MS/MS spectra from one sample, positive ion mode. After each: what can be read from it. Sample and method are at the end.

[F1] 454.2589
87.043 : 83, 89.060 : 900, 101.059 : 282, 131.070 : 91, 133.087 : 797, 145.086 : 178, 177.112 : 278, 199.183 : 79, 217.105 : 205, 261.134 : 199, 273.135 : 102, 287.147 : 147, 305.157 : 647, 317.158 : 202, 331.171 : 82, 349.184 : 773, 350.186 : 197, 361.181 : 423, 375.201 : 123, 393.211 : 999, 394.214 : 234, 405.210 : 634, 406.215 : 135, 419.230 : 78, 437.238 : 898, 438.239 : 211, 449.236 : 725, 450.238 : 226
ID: Fragments with one fitting formula: 133.087 C6H13O3+, 89.060 C4H9O2+. Possible markers: 133.087 (polyethylene glycol unit), 89.060 (polyethylene glycol unit). RT 252 s.

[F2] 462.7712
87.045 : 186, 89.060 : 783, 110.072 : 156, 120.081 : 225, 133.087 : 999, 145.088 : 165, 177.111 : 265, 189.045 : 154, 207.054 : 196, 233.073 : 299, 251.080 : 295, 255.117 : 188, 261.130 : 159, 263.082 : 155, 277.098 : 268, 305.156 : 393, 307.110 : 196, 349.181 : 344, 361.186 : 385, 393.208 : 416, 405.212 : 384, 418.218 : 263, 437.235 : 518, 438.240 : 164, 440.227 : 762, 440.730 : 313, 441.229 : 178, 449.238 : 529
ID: Fragments with one fitting formula: 133.087 C6H13O3+, 120.081 C8H10N+, 89.060 C4H9O2+. Possible markers: 133.087 (polyethylene glycol unit), 120.081 (phenylalanine immonium), 89.060 (polyethylene glycol unit). RT 252 s.

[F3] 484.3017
86.096 : 42 [C5H12N+], 89.060 : 140, 110.071 : 253 [C5H8N3+], 133.086 : 209, 156.077 : 208 [C6H10N3O2+], 177.113 : 60, 233.069 : 61 [C12H11NO4+•], 233.103 : 43 [C10H17O6+], 251.079 : 45 [C12H13NO5+•], 261.131 : 55, 277.098 : 68, 305.158 : 100, 349.182 : 87, 361.185 : 40 [C15H27N3O7+•], 393.210 : 184, 405.210 : 80, 420.287 : 61 [C23H38N3O4+ (CH2O2 + H2O lost)], 437.237 : 152, 438.297 : 207 [C23H40N3O5+ (CH2O2 lost)], 439.300 : 82, 449.236 : 139, 450.244 : 44, 462.240 : 180, 462.742 : 68, 466.290 : 116 [C24H40N3O6+ (H2O lost)], 467.290 : 50, 481.261 : 173, 484.303 : 999 [C24H42N3O7+ (precursor)]
ID: Best ion formula, uncertain: C24H42N3O7+. This spectrum alone may not be enough to confirm it. RT 252 s.

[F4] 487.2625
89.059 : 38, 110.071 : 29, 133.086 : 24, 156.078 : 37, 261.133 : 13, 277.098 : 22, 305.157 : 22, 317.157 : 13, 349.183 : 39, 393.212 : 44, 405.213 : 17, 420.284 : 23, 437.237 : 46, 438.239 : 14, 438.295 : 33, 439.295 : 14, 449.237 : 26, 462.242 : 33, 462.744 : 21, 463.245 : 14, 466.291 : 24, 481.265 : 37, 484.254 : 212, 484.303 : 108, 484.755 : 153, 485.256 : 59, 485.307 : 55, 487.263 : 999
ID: Fragments with one fitting formula: 133.086 C6H13O3+, 110.071 C5H8N3+, 89.059 C4H9O2+. Possible markers: 89.059 (polyethylene glycol unit). RT 253 s.

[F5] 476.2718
87.044 : 78 [C4H7O2+], 89.060 : 942 [C4H9O2+], 101.062 : 115, 120.082 : 140, 133.087 : 815 [C6H13O3+], 134.089 : 73, 145.086 : 162 [C7H13O3+], 177.112 : 262 [C8H17O4+], 217.105 : 245, 243.119 : 70 [C7H19N2O7+], 261.132 : 301, 273.132 : 70, 305.159 : 457, 306.162 : 103, 317.159 : 167 [C15H25O7+ (C5H13N5O lost)], 331.173 : 71, 349.185 : 789, 350.191 : 71, 361.182 : 360, 375.200 : 139 [C16H29N3O7+•], 393.211 : 999, 394.213 : 232, 405.212 : 533 [C20H29N4O5+ (H9NO3 lost)], 406.217 : 141, 437.235 : 990, 438.242 : 200, 449.235 : 763, 450.241 : 143
ID: Best ion formula, uncertain: C20H38N5O8+. This spectrum alone may not be enough to confirm it. RT 253 s.

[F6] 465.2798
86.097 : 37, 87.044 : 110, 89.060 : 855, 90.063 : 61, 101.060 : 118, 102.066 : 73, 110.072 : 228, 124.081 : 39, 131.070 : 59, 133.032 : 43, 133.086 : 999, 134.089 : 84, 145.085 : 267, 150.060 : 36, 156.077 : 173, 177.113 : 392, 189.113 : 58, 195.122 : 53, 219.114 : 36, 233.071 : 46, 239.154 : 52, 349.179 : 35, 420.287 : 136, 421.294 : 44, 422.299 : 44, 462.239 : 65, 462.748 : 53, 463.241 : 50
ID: Fragments with one fitting formula: 156.077 C6H10N3O2+, 133.086 C6H13O3+, 102.066 C3H8N3O+, 101.060 C5H9O2+, 89.060 C4H9O2+, 87.044 C4H7O2+. Possible markers: 133.086 (polyethylene glycol unit), 89.060 (polyethylene glycol unit). RT 253 s.

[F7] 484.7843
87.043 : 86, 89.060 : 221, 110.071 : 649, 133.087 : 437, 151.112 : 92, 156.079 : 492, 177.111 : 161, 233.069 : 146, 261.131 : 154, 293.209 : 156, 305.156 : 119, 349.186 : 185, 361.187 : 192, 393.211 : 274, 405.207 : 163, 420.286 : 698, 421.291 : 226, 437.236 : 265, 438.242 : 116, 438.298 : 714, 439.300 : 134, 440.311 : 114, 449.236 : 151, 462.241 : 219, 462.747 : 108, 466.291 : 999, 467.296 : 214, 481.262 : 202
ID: Fragments with one fitting formula: 151.112 C10H15O+, 133.087 C6H13O3+, 110.071 C5H8N3+, 89.060 C4H9O2+, 87.043 C4H7O2+. Possible markers: 133.087 (polyethylene glycol unit), 110.071 (histidine immonium), 89.060 (polyethylene glycol unit). RT 254 s.

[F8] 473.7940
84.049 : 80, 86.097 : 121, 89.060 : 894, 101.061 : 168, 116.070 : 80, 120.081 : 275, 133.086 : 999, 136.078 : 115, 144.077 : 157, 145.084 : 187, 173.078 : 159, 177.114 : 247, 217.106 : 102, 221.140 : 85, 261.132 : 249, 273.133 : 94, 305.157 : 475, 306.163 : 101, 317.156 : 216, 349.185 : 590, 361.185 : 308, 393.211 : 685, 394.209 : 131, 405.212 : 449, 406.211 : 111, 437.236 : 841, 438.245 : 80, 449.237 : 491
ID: Fragments with one fitting formula: 144.077 C5H10N3O2+, 120.081 C8H10N+, 116.070 C5H10NO2+, 101.061 C5H9O2+, 89.060 C4H9O2+, 86.097 C5H12N+. Possible markers: 120.081 (phenylalanine immonium), 89.060 (polyethylene glycol unit). RT 254 s.

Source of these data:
Organism or sample type: Kyphosus
Acquired on: maXis
Study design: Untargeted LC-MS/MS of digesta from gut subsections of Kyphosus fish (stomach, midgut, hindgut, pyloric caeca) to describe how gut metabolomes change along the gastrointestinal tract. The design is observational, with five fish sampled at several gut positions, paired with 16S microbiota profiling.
Gut section: midgut 4
Material: gut digesta
Method: polar C18, ESI positive, DDA, maXis HD
Extract: 50% MeOH/H2O
Project: Fishgut Samples from Kona June 2019
Tags: fish, gut, GI tract, pyloric caecum, stomach
Repository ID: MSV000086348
